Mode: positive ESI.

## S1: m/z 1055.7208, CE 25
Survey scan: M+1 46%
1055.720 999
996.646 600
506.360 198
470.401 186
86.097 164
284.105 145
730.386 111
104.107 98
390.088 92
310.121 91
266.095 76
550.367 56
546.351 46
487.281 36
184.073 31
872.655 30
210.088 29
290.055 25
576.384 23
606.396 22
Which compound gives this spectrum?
Fragments with one fitting formula: 104.107 C5H14NO+, 86.097 C5H12N+. Often a marker: 104.107 (choline); isomers are possible. tR 167 s.

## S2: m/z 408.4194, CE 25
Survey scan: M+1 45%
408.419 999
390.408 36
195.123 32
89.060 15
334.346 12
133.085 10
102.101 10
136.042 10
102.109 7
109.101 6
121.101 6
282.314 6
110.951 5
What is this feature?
Fragments with one fitting formula: 121.101 C9H13+, 109.101 C8H13+, 89.060 C4H9O2+. Often a marker: 89.060 (polyethylene glycol unit); isomers are possible. tR 175 s.

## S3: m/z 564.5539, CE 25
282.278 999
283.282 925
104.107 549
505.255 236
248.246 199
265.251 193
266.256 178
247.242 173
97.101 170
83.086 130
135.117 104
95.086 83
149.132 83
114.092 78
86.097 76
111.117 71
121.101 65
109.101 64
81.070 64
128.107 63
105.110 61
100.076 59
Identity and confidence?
Tentative composition C36H71N2O2+. What was isolated is the M+1 isotope of that ion. Estimated probability 0.64. tR 177 s.

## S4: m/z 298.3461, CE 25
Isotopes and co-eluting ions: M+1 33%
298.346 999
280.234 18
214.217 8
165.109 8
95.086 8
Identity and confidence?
Tentative composition C20H44N+. tR 178 s.

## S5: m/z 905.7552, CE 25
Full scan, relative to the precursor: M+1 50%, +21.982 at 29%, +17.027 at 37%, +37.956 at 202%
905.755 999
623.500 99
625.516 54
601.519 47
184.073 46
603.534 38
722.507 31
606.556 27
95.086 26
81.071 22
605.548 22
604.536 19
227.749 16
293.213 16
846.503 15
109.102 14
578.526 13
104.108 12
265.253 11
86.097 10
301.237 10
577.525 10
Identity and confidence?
Fragments with one fitting formula: 109.102 C8H13+, 104.108 C5H14NO+, 95.086 C7H11+, 86.097 C5H12N+, 81.071 C6H9+. tR 195 s.

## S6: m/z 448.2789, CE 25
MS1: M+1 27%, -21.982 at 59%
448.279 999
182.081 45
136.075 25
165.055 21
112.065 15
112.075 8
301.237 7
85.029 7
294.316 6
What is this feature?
Fragments with one fitting formula: 85.029 C4H5O2+. tR 203 s.

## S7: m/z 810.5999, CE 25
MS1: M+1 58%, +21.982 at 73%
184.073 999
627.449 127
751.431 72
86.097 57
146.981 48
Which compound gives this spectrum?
[M+H]+ of PC 38:4, C46H84NO8P. This scan alone may not settle the call. Estimated probability 0.93. tR 207 s.
Peak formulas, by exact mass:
184.073 C5H15NO4P+
86.097 C5H12N+

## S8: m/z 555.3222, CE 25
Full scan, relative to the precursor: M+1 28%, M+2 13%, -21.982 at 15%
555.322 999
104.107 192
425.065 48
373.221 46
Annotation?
Ion C27H52KN2O5S+, likely [M+K]+ of C27H52N2O5S; structure open. Class: Fatty Acyls. This ion alone may not settle the call. Estimated probability 0.85. tR 211 s.
Peak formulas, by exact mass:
555.322 C27H52KN2O5S+ (precursor)
373.221 C21H36KNS+•
104.107 C5H14NO+

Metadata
Organism or sample type: Mus musculus
Mass spectrometer: Thermo Q Exactive Plus Orbitrap
Method: positive mode, reversed phase C18
Time: 3 h NAC
Genotype: wild type
Treatment: 24 h fasting then N-acetylcysteine
Material: liver
This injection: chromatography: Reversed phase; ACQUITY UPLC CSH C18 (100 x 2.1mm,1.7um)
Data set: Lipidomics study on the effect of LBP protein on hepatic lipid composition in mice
